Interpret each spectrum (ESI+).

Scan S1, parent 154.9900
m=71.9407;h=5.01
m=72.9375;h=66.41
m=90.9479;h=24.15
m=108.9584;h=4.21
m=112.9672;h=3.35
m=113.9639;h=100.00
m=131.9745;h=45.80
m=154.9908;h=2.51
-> Likely inorganic or metal-containing ion. Eluted at 8.6 min.

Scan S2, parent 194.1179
m=58.0657;h=21.96 (C3H8N+ (C8H8O2 lost))
m=107.0493;h=2.59
m=124.0865;h=1.64
m=135.0443;h=71.68 (C8H7O2+ (C3H9N lost))
m=152.0823;h=1.49
m=152.1184;h=1.74
m=194.1176;h=100.00 (C11H16NO2+ precursor)
-> Tentatively (4-carboxyphenyl)methyl-trimethylazanium, C[N+](C)(C)Cc1ccc(C(=O)O)cc1 (C11H16NO2, [M]+). Eluted at 8.6 min.
Chance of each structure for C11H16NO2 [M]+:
- 0.58 (4-carboxyphenyl)methyl-trimethylazanium, C[N+](C)(C)Cc1ccc(C(=O)O)cc1
- 0.06 (3-carboxyphenyl)methyl-trimethylazanium, C[N+](C)(C)Cc1cccc(C(=O)O)c1
- 0.36 not listed

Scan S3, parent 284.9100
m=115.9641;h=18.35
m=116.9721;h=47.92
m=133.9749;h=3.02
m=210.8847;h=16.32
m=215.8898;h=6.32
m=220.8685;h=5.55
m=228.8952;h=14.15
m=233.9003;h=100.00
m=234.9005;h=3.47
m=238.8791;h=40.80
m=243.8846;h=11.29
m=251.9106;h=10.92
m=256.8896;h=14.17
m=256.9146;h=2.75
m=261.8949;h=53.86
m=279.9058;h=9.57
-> Likely inorganic or metal-containing ion. Eluted at 8.6 min.

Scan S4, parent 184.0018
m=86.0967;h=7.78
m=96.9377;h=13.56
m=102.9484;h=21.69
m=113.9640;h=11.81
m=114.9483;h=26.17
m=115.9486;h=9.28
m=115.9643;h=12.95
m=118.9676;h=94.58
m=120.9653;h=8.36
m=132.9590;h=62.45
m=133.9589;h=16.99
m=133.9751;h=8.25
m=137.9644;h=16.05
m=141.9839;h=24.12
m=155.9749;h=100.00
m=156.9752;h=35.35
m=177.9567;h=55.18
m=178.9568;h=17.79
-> Likely inorganic or metal-containing ion. Eluted at 8.7 min.

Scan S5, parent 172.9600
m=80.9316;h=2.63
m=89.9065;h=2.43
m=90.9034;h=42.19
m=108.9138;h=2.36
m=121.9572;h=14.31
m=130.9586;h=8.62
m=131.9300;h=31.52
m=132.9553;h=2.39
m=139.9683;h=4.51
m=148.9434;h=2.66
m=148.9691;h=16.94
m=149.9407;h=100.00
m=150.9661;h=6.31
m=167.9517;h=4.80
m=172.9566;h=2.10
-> Likely inorganic or metal-containing ion. Eluted at 8.8 min.

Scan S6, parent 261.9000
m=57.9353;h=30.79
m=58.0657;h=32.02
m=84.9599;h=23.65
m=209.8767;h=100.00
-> Likely inorganic or metal-containing ion. Eluted at 8.8 min.

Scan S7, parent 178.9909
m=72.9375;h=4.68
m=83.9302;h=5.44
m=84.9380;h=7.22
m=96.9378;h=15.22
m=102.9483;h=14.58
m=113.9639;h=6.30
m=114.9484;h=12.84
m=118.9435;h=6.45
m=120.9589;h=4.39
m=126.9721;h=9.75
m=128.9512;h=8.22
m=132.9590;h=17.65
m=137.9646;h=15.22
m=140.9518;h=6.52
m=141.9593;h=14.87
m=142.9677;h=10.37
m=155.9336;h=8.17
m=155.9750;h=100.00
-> Likely inorganic or metal-containing ion. Eluted at 8.8 min.

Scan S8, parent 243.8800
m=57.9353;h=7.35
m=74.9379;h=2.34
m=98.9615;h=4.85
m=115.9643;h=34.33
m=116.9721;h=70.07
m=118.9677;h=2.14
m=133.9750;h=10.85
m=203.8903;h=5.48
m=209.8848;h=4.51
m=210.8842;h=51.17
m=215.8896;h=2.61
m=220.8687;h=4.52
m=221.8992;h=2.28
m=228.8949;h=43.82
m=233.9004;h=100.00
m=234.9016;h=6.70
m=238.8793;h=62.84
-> Likely inorganic or metal-containing ion. Eluted at 8.8 min.

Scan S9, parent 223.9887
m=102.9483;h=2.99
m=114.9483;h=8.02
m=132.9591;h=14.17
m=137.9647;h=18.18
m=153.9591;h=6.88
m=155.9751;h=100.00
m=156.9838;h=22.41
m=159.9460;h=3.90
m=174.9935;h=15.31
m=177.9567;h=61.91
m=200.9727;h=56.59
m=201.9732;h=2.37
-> Likely inorganic or metal-containing ion. Eluted at 8.9 min.

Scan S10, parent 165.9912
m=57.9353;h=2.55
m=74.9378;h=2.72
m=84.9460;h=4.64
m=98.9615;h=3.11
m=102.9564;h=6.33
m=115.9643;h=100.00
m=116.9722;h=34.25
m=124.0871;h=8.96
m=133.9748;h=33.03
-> Likely inorganic or metal-containing ion. Eluted at 9.0 min.

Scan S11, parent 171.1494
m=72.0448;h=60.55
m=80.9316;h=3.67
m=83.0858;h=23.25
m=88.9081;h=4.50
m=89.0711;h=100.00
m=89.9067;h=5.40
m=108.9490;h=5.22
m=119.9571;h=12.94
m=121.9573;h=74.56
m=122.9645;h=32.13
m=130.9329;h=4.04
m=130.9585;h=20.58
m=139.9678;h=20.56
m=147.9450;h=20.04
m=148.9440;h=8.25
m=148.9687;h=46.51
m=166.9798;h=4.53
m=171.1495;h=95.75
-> Likely formula C9H18N2O ([M+H]+, ion C9H19N2O+). Eluted at 9.0 min.

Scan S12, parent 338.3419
m=55.0548;h=30.05 (C4H7+)
m=57.0705;h=63.77 (C4H9+)
m=69.0703;h=98.44 (C5H9+)
m=71.0859;h=48.24 (C5H11+)
m=81.0702;h=60.06 (C6H9+)
m=83.0857;h=100.00 (C6H11+)
m=85.1014;h=30.25 (C6H13+)
m=95.0857;h=68.55 (C7H11+)
m=97.1013;h=96.29 (C7H13+)
m=109.1014;h=44.82 (C8H13+)
m=111.1170;h=48.17 (C8H15+)
m=114.0914;h=33.18 (C6H12NO+)
m=121.1014;h=37.87 (C9H13+)
m=135.1172;h=46.02 (C10H15+)
m=149.1330;h=36.16 (C11H17+ (C11H27NO lost))
m=303.3046;h=45.36 (C22H39+ (H2O + NH3 lost))
m=321.3155;h=47.71 (C22H41O+ (NH3 lost))
m=338.3422;h=98.44 (C22H44NO+ precursor)
-> Likely formula C22H43NO ([M+H]+, ion C22H44NO+). Likely class: Fatty Acyls. Eluted at 9.0 min.

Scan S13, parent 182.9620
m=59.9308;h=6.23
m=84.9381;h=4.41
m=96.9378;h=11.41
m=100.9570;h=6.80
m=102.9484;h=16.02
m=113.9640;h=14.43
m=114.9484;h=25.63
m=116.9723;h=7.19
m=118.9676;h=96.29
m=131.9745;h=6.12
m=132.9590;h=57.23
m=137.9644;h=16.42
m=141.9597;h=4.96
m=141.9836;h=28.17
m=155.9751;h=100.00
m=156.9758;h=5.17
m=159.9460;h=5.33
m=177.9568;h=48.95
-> Likely inorganic or metal-containing ion. Eluted at 9.0 min.

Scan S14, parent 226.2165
m=55.0549;h=7.23 (C4H7+ (C10H21NO lost))
m=69.0703;h=42.87 (C5H9+ (C9H19NO lost))
m=83.0858;h=24.11 (C6H11+ (C8H17NO lost))
m=90.9768;h=100.00
m=93.0703;h=6.83 (C7H9+ (C7H19NO lost))
m=97.0651;h=7.38 (C6H9O+ (C8H19N lost))
m=97.1014;h=13.96 (C7H13+ (C7H15NO lost))
m=100.0761;h=8.81 (C5H10NO+ (C9H18 lost))
m=107.0859;h=7.97 (C8H11+ (C6H17NO lost))
m=109.1014;h=11.14 (C8H13+ (C6H15NO lost))
m=111.1174;h=9.70 (C8H15+ (C6H13NO lost))
m=114.0922;h=7.03 (C6H12NO+ (C8H16 lost))
m=157.9733;h=9.80
m=184.8893;h=8.64
m=191.1801;h=26.73 (C14H23+ (H2O + NH3 lost))
m=209.1907;h=8.18 (C14H25O+ (NH3 lost))
m=220.8850;h=8.53
m=226.2176;h=38.28 (C14H28NO+ precursor)
-> Composition C14H28NO+; not identified further. Eluted at 9.0 min.

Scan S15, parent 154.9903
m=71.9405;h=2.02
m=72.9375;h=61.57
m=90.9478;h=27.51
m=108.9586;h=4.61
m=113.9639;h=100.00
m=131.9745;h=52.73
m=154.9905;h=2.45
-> Likely inorganic or metal-containing ion. Eluted at 9.1 min.

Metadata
Instrument: Q Exactive
Sample: method: reverse phase C18, positive ESI, Q Exactive; run type: blank
Study: ABX 3D Mouse Plates 1-16
Tags: 3DMouse
